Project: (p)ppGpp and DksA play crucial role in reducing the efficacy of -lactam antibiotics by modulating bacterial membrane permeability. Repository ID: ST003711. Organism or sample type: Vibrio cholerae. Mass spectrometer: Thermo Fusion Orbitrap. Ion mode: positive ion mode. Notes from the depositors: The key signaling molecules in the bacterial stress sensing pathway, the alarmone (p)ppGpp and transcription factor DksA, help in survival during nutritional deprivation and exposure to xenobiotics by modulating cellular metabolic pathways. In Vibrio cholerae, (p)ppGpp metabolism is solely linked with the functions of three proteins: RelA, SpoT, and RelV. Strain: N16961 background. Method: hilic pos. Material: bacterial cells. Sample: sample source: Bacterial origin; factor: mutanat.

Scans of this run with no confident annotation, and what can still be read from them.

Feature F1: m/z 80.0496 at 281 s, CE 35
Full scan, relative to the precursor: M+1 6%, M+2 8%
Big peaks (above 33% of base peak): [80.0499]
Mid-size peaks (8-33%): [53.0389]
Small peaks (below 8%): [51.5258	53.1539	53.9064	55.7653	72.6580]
Composition C5H6N+; not identified further. This scan alone may not settle the call.

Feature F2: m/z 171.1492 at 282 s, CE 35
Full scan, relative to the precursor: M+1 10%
Big peaks (above 33% of base peak): [55.0545 [C4H7+]	72.0448 [C3H6NO+ (C6H13N lost)]	89.0712 [C3H9N2O+ (C6H10 lost)]]
Mid-size peaks (8-33%): [75.9502	83.0859 [C6H11+ (C3H8N2O lost)]	112.8961	132.1634	146.8338	149.9714	149.9877	149.9961	165.1668	171.1494 [C9H19N2O+ (precursor)]]
[M+H]+ of C9H18N2O; best candidate, uncertain: 3-Cyclohexyl-1,1-dimethylurea, CN(C)C(=O)NC1CCCCC1. This scan alone may not settle the call.
Ranked candidates for C9H18N2O [M+H]+: 3-Cyclohexyl-1,1-dimethylurea, CN(C)C(=O)NC1CCCCC1: 51% | N,N,4,4,6-pentamethyl-5,6-dihydro-1,3-oxazin-2-amine, CC1CC(C)(C)N=C(N(C)C)O1: 6% | other: 43%

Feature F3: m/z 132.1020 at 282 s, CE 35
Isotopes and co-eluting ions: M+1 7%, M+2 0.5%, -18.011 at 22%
Big peaks (above 33% of base peak): [86.0970 [C5H12N+ (CH2O2 lost)]]
C6H14NO2+; most likely C6H13NO2 as [M+H]+. No structure assigned. This scan alone may not settle the call.
Ranked candidates for C6H13NO2 [M+H]+: Leucine, CC(C)CC(N)C(=O)O: 28% | Isoleucine, CCC(C)C(N)C(=O)O: 7% | Norleucine, CCCCC(N)C(=O)O: 4% | other: 61%

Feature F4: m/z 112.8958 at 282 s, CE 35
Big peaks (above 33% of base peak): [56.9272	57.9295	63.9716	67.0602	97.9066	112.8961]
Reads as inorganic or metal-containing ion.

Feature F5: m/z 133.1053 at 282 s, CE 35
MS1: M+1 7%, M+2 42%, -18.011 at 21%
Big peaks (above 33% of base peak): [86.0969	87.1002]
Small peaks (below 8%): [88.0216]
Composition C6H14NO2+; not identified further. What was isolated is the M+1 isotope of that ion.

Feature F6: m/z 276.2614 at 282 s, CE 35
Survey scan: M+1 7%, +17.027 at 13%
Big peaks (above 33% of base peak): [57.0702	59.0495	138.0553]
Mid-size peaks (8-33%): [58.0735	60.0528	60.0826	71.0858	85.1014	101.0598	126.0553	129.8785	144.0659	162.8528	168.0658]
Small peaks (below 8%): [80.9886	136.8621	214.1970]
C16H35O3+; most likely C16H34O3 as [M+H]+. No structure assigned. What was isolated is the M+1 isotope of that ion.

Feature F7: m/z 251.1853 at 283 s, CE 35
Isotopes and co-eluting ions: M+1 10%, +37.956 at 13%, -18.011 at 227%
Big peaks (above 33% of base peak): [59.0495 [C3H7O+]]
Mid-size peaks (8-33%): [57.0337 [C3H5O+]]
Small peaks (below 8%): [53.7643	67.5312	117.0919 [C6H13O2+]	119.4643	121.7117	149.4996	175.4446]
[M+H]+ of C12H26O5; a weak lead is Tetrapropylene glycol, CC(O)COC(C)COC(C)COC(C)CO or something close to it. Likely class: Organooxygen compounds.
Ranked candidates for C12H26O5 [M+H]+: Tetrapropylene glycol, CC(O)COC(C)COC(C)COC(C)CO: 39% | CC(O)COCC(C)OC(C)COCC(C)O: 7% | 1-[2-[2-(2-hydroxypropoxy)propoxy]propoxy]propan-2-ol, CC(O)COCC(C)OCC(C)OCC(C)O: 6% | 3-[3-[3-(3-hydroxypropoxy)propoxy]propoxy]propan-1-ol, OCCCOCCCOCCCOCCCO: 4% | other: 44%

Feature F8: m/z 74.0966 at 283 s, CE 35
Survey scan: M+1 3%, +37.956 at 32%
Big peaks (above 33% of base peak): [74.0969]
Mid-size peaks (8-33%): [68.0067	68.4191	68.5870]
Composition C4H12N+; not identified further. This scan alone may not settle the call.

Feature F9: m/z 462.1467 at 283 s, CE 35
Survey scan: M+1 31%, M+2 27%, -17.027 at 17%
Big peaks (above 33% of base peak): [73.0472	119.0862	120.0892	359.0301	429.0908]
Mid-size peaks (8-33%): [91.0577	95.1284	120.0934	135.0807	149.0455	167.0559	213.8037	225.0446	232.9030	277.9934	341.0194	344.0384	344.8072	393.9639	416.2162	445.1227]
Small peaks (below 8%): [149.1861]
Reads as siloxane background ion.

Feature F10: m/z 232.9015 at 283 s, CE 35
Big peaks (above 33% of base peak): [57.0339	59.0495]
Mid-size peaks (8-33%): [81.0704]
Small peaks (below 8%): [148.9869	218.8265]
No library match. Formula: undetermined. The spectrum may be mixed.

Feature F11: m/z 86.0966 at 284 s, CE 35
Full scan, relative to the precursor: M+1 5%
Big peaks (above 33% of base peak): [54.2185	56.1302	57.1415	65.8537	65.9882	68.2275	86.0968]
Composition C5H12N+; not identified further. Possibly formed in the source. Some main peaks are unassigned, so the spectrum may be mixed.

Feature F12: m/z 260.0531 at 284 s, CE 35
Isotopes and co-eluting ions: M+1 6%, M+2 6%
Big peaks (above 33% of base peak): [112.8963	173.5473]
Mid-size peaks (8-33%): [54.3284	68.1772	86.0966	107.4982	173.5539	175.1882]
Ion formula probably C6H15NO8P+. Some main peaks are unassigned, so the spectrum may be mixed.

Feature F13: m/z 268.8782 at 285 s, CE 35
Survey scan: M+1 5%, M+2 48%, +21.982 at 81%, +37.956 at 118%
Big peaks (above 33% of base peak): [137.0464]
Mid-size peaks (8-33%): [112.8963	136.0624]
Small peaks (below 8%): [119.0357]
Reads as inorganic or metal-containing ion. This scan alone may not settle the call.

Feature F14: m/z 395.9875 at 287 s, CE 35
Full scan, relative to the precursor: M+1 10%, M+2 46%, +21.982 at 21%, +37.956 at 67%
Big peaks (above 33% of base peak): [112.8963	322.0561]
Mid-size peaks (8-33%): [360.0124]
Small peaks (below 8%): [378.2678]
Reads as inorganic or metal-containing ion. This scan alone may not settle the call.

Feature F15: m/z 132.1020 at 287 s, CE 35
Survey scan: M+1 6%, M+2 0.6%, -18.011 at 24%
Big peaks (above 33% of base peak): [86.0970 [C5H12N+ (CH2O2 lost)]]
C6H14NO2+; most likely C6H13NO2 as [M+H]+. No structure assigned. Likely class: Carboxylic acids and derivatives.
Ranked candidates for C6H13NO2 [M+H]+: Leucine, CC(C)CC(N)C(=O)O: 47% | Isoleucine, CCC(C)C(N)C(=O)O: 12% | Norleucine, CCCCC(N)C(=O)O: 3% | other: 38%

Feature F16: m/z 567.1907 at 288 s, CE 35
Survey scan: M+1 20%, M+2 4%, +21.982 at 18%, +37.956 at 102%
Big peaks (above 33% of base peak): [152.0574 [C5H6N5O+]]
Mid-size peaks (8-33%): [284.1001]
Composition C20H27N10O10+; not identified further.
Ranked candidates for C10H13N5O5 [2M+H]+: Guanosine, Nc1nc2c(ncn2C2OC(CO)C(O)C2O)c(=O)[nH]1: 30% | Crotonoside, Nc1nc(O)nc2c1ncn2C1OC(CO)C(O)C1O: 3% | other: 67%
